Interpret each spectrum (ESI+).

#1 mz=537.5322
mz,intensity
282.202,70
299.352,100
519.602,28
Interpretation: Tentative composition C34H69N2O2+. This scan alone may not settle the call. Some main peaks are unassigned, so the spectrum may be mixed. Observed at 3444 s.

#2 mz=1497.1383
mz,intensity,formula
125.000,7,C2H6O4P+
154.150,4,
184.073,100,C5H15NO4P+
185.076,18,
186.078,11,
187.080,6,
198.089,8,C6H17NO4P+
201.112,4,C10H17O4+
253.846,4,
346.830,4,
361.042,4,
395.151,4,
412.154,4,
464.347,7,
570.876,4,
814.022,4,
1461.499,5,
1474.521,5,
Interpretation: Tentative composition C82H164NO17P2+. This scan alone may not settle the call. (p = 0.79). Observed at 3445 s.

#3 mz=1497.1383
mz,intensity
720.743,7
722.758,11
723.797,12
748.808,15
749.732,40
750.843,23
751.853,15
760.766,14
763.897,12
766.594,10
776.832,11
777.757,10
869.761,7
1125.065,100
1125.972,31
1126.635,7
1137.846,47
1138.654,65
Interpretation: Tentative composition C82H164NO17P2+. Some main peaks are unassigned, so the spectrum may be mixed. Observed at 3446 s.

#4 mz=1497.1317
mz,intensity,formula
104.107,4,
124.999,11,C2H6O4P+
184.073,100,C5H15NO4P+
185.077,23,
186.078,14,
1350.825,5,
Interpretation: Tentative composition C82H164NO17P2+. This scan alone may not settle the call. (p = 0.77). Observed at 3449 s.

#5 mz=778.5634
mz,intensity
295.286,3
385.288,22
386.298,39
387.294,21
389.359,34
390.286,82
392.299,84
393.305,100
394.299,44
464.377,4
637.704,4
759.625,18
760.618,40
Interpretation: Tentative composition C45H79NO7P+. What was isolated is the M+2 isotope of that ion. Observed at 3460 s.

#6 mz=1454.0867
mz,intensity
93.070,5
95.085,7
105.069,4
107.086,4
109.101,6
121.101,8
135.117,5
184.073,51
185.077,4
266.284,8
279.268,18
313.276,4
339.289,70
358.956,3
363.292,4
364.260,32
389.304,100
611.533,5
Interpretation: Low-mass fragments fit 135.117 C10H15+, 121.101 C9H13+, 109.101 C8H13+, 95.085 C7H11+, 93.070 C7H9+. Observed at 3462 s.

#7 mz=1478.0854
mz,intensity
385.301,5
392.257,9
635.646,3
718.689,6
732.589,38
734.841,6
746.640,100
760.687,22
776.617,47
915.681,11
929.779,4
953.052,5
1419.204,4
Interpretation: Tentative composition C82H156N2NaO14P2+. Another ion of the same compound would help confirm this. Some main peaks are unassigned, so the spectrum may be mixed. Observed at 3464 s.

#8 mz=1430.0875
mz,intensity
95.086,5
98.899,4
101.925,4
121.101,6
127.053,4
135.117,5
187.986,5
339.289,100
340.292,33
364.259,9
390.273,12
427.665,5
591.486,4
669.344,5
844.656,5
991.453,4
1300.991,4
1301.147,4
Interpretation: Low-mass fragments fit 135.117 C10H15+, 121.101 C9H13+, 95.086 C7H11+. Observed at 3477 s.

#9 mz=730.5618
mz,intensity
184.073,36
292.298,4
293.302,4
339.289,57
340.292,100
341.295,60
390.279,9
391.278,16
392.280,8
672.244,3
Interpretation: Tentative composition C41H79NO7P+. What was isolated is the M+2 isotope of that ion. Observed at 3481 s.

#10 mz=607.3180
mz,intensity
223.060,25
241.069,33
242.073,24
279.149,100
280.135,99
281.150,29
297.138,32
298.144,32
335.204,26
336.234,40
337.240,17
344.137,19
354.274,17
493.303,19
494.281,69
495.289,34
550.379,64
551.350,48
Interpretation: Tentative composition C33H51O6P2+. What was isolated is the M+2 isotope of that ion. Observed at 3482 s.

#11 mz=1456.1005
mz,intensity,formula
95.085,6,C7H11+
121.101,4,C9H13+
135.116,4,
184.073,19,C5H15NO4P+
265.252,3,
292.299,5,C20H38N+
339.289,100,C21H39O3+
390.276,20,C20H41NO4P+
587.538,4,
Interpretation: Likely the lipid PE O-36:3 (C41H78NO7P, [2M+H]+). Another ion of the same compound would help confirm this. (p = 0.89). Observed at 3483 s.

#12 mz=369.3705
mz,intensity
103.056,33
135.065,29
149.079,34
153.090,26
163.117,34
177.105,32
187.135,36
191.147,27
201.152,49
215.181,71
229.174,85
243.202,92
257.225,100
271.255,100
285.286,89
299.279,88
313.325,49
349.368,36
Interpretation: Tentative composition C24H49O2+. Some main peaks are unassigned, so the spectrum may be mixed. Observed at 3487 s.

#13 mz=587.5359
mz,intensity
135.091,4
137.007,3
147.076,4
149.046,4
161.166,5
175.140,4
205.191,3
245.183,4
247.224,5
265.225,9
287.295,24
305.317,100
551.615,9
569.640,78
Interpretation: Tentative composition C39H71O3+. This scan alone may not settle the call. Some main peaks are unassigned, so the spectrum may be mixed. Observed at 3487 s.

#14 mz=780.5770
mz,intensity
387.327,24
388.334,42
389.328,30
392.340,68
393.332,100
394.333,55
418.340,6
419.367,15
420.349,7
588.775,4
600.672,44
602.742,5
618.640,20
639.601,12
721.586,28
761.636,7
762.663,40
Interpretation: Tentative composition C45H81NO7P+. What was isolated is the M+2 isotope of that ion. Observed at 3507 s.

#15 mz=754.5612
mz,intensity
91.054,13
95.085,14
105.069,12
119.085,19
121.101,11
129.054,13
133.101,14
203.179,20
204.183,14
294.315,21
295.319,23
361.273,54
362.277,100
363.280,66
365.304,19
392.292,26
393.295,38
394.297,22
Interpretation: Low-mass fragments fit 133.101 C10H13+, 129.054 C6H9O3+, 121.101 C9H13+, 119.085 C9H11+, 105.069 C8H9+, 95.085 C7H11+, 91.054 C7H7+. Observed at 3509 s.

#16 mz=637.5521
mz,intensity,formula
91.054,12,C7H7+
93.069,20,C7H9+
95.085,33,C7H11+
97.064,19,C6H9O+
97.101,11,C7H13+
107.085,16,C8H11+
109.101,21,C8H13+
119.085,10,C9H11+
121.101,29,C9H13+
123.117,7,C9H15+
131.085,10,C10H11+
135.117,19,C10H15+
145.101,7,C11H13+
149.132,9,C11H17+
307.299,100,C21H39O+
581.244,11,
619.544,7,C43H71O2+ (loss of H2O)
637.555,41,C43H73O3+ precursor
Interpretation: Tentative composition C43H73O3+. Observed at 3514 s.

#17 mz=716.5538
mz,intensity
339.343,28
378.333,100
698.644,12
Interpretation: The ion is C40H79NO7P+. This scan alone may not settle the call. Observed at 3520 s.

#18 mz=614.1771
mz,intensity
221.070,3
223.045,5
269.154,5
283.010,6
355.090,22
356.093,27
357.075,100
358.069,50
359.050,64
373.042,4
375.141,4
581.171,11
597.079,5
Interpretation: Tentative formulas, best first: C29H32N3O10S+ (score 0.09, explains 92%). Observed at 3526 s.

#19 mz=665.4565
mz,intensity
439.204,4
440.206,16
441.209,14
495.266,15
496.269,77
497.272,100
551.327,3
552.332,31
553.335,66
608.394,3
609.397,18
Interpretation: Tentative composition C42H64O4P+. What was isolated is the M+2 isotope of that ion. Observed at 3530 s.

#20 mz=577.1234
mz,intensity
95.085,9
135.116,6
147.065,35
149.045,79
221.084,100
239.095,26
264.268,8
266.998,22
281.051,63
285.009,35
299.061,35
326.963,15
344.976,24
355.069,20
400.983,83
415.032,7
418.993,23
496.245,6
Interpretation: Low-mass fragments fit 147.065 C6H11O4+, 95.085 C7H11+. Observed at 3530 s.

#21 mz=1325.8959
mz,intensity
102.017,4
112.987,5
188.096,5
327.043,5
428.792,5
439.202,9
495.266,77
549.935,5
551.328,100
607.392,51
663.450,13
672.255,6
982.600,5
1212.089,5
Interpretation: Tentative composition C84H127O8P2+. Another ion of the same compound would help confirm this. Some main peaks are unassigned, so the spectrum may be mixed. Observed at 3536 s.

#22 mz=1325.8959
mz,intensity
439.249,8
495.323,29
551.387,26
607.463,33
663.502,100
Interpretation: Tentative composition C84H127O8P2+. Another ion of the same compound would help confirm this. Some main peaks are unassigned, so the spectrum may be mixed. Observed at 3536 s.

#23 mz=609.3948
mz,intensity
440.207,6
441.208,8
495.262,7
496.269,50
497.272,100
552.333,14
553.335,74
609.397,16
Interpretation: Tentative composition C38H56O4P+. What was isolated is the M+2 isotope of that ion. Observed at 3539 s.

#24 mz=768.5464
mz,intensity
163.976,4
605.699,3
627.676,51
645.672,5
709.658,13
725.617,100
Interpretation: The ion is C41H80NNaO8P+. This scan alone may not settle the call. Some main peaks are unassigned, so the spectrum may be mixed. Observed at 3539 s.

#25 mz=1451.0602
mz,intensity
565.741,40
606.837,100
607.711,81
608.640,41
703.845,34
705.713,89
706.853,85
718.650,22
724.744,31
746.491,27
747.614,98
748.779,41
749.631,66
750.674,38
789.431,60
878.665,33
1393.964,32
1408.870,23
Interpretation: Tentative composition C79H154NO17P2+. Some main peaks are unassigned, so the spectrum may be mixed. Observed at 3540 s.

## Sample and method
Organism or sample type: Homo sapiens
MS platform: LTQ Orbitrap Velos
Study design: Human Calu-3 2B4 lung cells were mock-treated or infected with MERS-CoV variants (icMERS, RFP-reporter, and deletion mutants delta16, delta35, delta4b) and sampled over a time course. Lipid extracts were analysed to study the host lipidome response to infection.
Run details: time: 7 hours; material: Calu-3 2B4 cells; treatment: MERS-CoV delta35 mutant infection; method: lipidomics, positive mode
Data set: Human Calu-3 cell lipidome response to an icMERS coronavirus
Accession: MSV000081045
